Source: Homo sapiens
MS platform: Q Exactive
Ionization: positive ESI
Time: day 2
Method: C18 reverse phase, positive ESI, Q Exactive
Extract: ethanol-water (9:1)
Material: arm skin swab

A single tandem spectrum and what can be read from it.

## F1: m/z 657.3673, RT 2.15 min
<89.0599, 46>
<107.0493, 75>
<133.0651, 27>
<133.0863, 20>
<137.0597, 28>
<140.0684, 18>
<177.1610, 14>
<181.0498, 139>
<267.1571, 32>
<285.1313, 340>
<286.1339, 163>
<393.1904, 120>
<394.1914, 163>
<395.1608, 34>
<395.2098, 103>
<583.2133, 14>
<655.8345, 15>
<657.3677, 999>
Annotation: [M+Na]+ of C28H58O15, probably HO-PEG14-OH, OCCOCCOCCOCCOCCOCCOCCOCCOCCOCCOCCOCCOCCOCCO. A better scan would help confirm this.
Ranked candidates for C28H58O15 [M+Na]+: HO-PEG14-OH, OCCOCCOCCOCCOCCOCCOCCOCCOCCOCCOCCOCCOCCOCCO 0.72 | something else 0.28
Fragment ions: 89.0599 C4H9O2+ from *CCOCCO | 107.0493 C7H7O+ | 133.0651 C9H9O+ | 133.0863 C6H13O3+ from *CCOCCOCCO | 137.0597 C8H9O2+ | 181.0498 C9H9O4+ | 657.3677 C28H58NaO15+ precursor
